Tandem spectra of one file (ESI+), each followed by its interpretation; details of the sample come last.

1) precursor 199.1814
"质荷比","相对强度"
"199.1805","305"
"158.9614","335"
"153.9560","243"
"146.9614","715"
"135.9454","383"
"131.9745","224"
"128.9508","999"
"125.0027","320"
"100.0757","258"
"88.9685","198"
Tentative composition C11H23N2O+. The call may need more than this one scan. Much of the strong signal is not assigned to this ion. Retention 3.1 min.

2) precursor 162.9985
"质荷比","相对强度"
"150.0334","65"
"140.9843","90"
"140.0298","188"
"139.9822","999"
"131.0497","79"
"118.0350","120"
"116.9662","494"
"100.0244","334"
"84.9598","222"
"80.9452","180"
Likely inorganic or metal-containing ion. A better scan would help confirm this. Retention 3.1 min.

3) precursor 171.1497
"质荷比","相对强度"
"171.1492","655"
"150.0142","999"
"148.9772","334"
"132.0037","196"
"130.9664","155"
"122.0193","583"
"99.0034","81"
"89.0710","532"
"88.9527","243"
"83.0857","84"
Tentative composition C9H19N2O+. The call may need more than this one scan. Much of the strong signal is not assigned to this ion. Retention 3.1 min.

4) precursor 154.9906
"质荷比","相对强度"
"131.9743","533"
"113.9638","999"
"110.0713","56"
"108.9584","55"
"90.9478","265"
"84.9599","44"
Likely inorganic or metal-containing ion. Retention 3.1 min.

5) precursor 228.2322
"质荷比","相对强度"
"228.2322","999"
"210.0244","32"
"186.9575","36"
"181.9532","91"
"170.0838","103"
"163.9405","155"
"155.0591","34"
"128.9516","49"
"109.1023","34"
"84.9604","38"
Likely inorganic or metal-containing ion. Retention 3.1 min.

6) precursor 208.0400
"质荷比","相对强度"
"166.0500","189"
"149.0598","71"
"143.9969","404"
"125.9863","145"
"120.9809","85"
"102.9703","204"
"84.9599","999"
Probably not a sample metabolite as such: calcium adduct ion, CaC7H10N3O2+. A better scan would help confirm this. Retention 3.1 min.

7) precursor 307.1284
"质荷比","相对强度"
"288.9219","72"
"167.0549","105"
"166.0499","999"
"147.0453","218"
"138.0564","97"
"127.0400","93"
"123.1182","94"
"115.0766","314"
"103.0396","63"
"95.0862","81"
Low-mass fragments fit 103.0396 C4H7O3+, 95.0862 C7H11+. Retention 3.1 min.

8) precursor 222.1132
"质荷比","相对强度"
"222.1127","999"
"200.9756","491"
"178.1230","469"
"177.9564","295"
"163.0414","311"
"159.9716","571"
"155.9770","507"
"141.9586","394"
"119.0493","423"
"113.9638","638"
The ion is C12H16NO3+. A better scan would help confirm this. Much of the strong signal is not assigned to this ion. Retention 3.1 min.

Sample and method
Organism or sample type: Zea mays with Bacillus subtilis
Acquired on: Q-Exactive
Preparation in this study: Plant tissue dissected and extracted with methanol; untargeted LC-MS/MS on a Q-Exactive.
Extract: methanol
Material: corn plant tissue
Treatment: Bacillus subtilis inoculation
Data set: Corn-Bacillus Interaction V
